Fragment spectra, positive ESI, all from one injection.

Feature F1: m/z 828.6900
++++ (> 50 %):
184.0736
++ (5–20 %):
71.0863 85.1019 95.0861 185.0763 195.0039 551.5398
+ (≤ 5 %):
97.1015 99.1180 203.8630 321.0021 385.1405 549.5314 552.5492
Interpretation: Small ions: 95.0861 C7H11+, 85.1019 C6H13+, 71.0863 C5H11+. Elutes at 20.6 min.

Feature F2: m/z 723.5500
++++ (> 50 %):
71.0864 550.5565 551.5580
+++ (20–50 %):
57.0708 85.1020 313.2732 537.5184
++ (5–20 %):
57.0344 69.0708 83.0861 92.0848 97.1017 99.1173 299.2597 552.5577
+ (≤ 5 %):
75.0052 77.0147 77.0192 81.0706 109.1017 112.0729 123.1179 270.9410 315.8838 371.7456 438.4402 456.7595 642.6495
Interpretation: Formula candidates: C41H75N2O8+ (score 0.13, explains 75%). Small ions: 99.1173 C7H15+, 97.1017 C7H13+, 85.1020 C6H13+, 83.0861 C6H11+, 71.0864 C5H11+, 69.0708 C5H9+, 57.0708 C4H9+. Elutes at 20.7 min.

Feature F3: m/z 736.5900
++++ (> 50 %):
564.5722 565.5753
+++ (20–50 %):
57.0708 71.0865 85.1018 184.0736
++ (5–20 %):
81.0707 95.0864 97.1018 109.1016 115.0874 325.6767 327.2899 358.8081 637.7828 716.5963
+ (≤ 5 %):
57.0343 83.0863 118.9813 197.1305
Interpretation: Formula candidates: C47H78NO5+ (score 0.17, explains 78%). Small ions: 115.0874 C5H11N2O+, 109.1016 C8H13+, 97.1018 C7H13+, 95.0864 C7H11+, 85.1018 C6H13+, 81.0707 C6H9+, 71.0865 C5H11+, 57.0708 C4H9+. Elutes at 20.9 min.

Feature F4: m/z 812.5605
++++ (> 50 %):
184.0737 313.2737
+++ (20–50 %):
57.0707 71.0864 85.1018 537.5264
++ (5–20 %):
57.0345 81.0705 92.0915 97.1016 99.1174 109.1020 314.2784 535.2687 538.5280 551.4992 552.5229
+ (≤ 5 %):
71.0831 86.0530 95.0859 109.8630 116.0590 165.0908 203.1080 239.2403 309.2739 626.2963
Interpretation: Small ions: 109.1020 C8H13+, 99.1174 C7H15+, 97.1016 C7H13+, 85.1018 C6H13+, 81.0705 C6H9+, 71.0864 C5H11+, 57.0707 C4H9+. Elutes at 20.4 min.

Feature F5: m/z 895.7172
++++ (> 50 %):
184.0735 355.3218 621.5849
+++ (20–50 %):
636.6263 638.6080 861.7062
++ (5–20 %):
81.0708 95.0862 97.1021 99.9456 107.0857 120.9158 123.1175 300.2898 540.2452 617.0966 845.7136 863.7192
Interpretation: Small ions: 123.1175 C9H15+, 107.0857 C8H11+, 97.1021 C7H13+, 95.0862 C7H11+, 81.0708 C6H9+. Elutes at 20.9 min.

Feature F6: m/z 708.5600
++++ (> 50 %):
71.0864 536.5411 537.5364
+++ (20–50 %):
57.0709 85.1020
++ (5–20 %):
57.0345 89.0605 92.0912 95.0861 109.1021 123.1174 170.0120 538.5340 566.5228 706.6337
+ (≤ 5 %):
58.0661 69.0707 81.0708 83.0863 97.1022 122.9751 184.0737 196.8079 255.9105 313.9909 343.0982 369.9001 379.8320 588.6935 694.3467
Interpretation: Best ion formula, uncertain: C42H78NO5S+. (p = 0.51). Elutes at 20.5 min.
Assigned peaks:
- 57.0345 C3H5O+
- 57.0709 C4H9+
- 58.0661 C3H8N+
- 69.0707 C5H9+
- 71.0864 C5H11+
- 81.0708 C6H9+
- 83.0863 C6H11+
- 85.1020 C6H13+
- 95.0861 C7H11+
- 97.1022 C7H13+
- 109.1021 C8H13+
- 122.9751 C2H3O4S+
- 123.1174 C9H15+
- 170.0120 C3H8NO5S+
- 536.5411 C35H70NO2+ (C7H8O3S lost)

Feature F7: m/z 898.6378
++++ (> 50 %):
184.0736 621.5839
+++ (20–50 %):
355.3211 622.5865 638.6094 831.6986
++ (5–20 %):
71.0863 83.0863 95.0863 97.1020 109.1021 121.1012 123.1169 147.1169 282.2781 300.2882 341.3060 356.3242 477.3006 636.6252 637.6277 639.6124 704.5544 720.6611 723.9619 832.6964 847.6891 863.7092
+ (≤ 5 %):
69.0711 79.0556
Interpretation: Best ion formula, uncertain: C46H93NO13P+. (p = 0.64). Elutes at 20.6 min.
Assigned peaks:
- 69.0711 C5H9+
- 71.0863 C5H11+
- 83.0863 C6H11+
- 95.0863 C7H11+
- 97.1020 C7H13+
- 109.1021 C8H13+
- 121.1012 C9H13+
- 123.1169 C9H15+
- 147.1169 C11H15+
- 184.0736 C5H15NO4P+
- 341.3060 C21H41O3+
- 355.3211 C22H43O3+
- 621.5839 C40H77O4+
- 638.6094 C40H80NO4+

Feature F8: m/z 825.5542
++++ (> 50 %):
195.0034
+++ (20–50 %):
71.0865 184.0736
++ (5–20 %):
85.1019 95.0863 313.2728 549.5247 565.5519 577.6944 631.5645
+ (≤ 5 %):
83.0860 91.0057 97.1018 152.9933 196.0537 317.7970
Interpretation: Small ions: 95.0863 C7H11+, 85.1019 C6H13+, 71.0865 C5H11+. Elutes at 20.6 min.

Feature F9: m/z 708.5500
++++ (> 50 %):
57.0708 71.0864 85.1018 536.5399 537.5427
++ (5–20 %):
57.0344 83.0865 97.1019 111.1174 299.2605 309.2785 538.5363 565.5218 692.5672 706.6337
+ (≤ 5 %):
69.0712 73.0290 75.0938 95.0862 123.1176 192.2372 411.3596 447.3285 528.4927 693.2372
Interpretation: Small ions: 111.1174 C8H15+, 97.1019 C7H13+, 85.1018 C6H13+, 83.0865 C6H11+, 71.0864 C5H11+, 57.0708 C4H9+, 57.0344 C3H5O+. Elutes at 20.3 min.

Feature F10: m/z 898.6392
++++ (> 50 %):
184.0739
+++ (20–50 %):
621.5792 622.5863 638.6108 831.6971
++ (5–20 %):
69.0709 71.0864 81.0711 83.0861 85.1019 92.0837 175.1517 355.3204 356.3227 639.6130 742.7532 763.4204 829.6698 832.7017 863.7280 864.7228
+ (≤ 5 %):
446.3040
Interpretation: Best ion formula, uncertain: C46H93NO13P+. (p = 0.64). Elutes at 21.3 min.
Assigned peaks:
- 69.0709 C5H9+
- 71.0864 C5H11+
- 81.0711 C6H9+
- 83.0861 C6H11+
- 85.1019 C6H13+
- 184.0739 C5H15NO4P+
- 446.3040 C23H45NO5P+
- 638.6108 C40H80NO4+

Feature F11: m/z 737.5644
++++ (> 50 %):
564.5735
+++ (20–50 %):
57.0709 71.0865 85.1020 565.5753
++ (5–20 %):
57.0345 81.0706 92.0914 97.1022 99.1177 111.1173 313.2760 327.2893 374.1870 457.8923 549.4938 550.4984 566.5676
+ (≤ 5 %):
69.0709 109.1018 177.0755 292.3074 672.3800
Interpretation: Small ions: 111.1173 C8H15+, 99.1177 C7H15+, 97.1022 C7H13+, 85.1020 C6H13+, 81.0706 C6H9+, 71.0865 C5H11+. Elutes at 20.4 min.

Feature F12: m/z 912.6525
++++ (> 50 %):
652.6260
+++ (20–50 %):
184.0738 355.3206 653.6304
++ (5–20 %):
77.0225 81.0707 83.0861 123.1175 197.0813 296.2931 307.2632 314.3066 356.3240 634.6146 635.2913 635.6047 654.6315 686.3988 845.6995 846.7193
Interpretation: Best ion formula, uncertain: C47H95NO13P+. (p = 0.58). Elutes at 20.4 min.
Assigned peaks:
- 81.0707 C6H9+
- 83.0861 C6H11+
- 123.1175 C9H15+
- 184.0738 C5H15NO4P+
- 197.0813 C10H13O4+
- 307.2632 C20H35O2+
- 314.3066 C19H40NO2+
- 355.3206 C22H43O3+
- 634.6146 C41H80NO3+
- 652.6260 C41H82NO4+

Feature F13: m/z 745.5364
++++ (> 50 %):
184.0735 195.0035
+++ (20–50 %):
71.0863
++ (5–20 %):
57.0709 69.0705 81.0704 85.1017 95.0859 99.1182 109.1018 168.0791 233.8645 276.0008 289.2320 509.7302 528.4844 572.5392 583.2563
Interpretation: Small ions: 109.1018 C8H13+, 95.0859 C7H11+, 85.1017 C6H13+, 81.0704 C6H9+, 71.0863 C5H11+, 69.0705 C5H9+. Elutes at 20.5 min.

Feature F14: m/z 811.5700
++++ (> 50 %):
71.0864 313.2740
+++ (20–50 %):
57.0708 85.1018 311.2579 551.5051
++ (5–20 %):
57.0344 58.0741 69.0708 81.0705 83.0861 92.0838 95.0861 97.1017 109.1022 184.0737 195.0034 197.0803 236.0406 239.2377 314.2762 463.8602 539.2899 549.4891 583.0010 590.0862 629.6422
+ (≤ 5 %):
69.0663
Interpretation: Best ion formula, uncertain: C42H84O12P+. (p = 0.51). Elutes at 20.6 min.
Assigned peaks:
- 57.0344 C3H5O+
- 57.0708 C4H9+
- 69.0708 C5H9+
- 71.0864 C5H11+
- 81.0705 C6H9+
- 83.0861 C6H11+
- 85.1018 C6H13+
- 95.0861 C7H11+
- 97.1017 C7H13+
- 109.1022 C8H13+
- 239.2377 C16H31O+
- 313.2740 C19H37O3+
- 549.4891 C35H65O4+
- 551.5051 C35H67O4+

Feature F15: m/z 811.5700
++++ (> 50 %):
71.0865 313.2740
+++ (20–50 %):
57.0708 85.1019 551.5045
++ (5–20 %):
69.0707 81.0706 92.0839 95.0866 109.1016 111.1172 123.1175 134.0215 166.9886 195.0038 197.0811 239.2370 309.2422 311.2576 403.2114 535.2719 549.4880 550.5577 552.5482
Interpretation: Best ion formula, uncertain: C42H84O12P+. (p = 0.51). Elutes at 21.0 min.
Assigned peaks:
- 57.0708 C4H9+
- 69.0707 C5H9+
- 71.0865 C5H11+
- 81.0706 C6H9+
- 85.1019 C6H13+
- 95.0866 C7H11+
- 109.1016 C8H13+
- 111.1172 C8H15+
- 123.1175 C9H15+
- 197.0811 C10H13O4+
- 239.2370 C16H31O+
- 313.2740 C19H37O3+
- 549.4880 C35H65O4+
- 551.5045 C35H67O4+

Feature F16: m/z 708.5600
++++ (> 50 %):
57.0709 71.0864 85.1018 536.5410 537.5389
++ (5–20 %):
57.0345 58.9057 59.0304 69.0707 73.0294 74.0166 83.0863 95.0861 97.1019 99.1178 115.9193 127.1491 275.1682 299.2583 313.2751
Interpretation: Best ion formula, uncertain: C42H78NO5S+. (p = 0.51). Elutes at 21.3 min.
Assigned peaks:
- 57.0345 C3H5O+
- 57.0709 C4H9+
- 69.0707 C5H9+
- 71.0864 C5H11+
- 73.0294 C3H5O2+
- 83.0863 C6H11+
- 85.1018 C6H13+
- 95.0861 C7H11+
- 97.1019 C7H13+
- 99.1178 C7H15+
- 127.1491 C9H19+
- 275.1682 C14H27O3S+
- 299.2583 C18H35O3+
- 313.2751 C19H37O3+
- 536.5410 C35H70NO2+ (C7H8O3S lost)

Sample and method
Species: Theonella swinhoei
Acquired on: Q Exactive
Preparation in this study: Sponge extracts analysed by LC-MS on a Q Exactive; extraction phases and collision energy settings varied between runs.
Study design: Extracts of Theonella swinhoei (white chemotype) sponges from Israel and Japan were analysed by LC-MS to study production of theonellamide peptides. Runs cover whole sponge, separated cell fractions and different extraction or acquisition settings.
Sample metadata: extract: 2-phase extraction
Data set: Theonella swinhoei (white chemotype)
Repository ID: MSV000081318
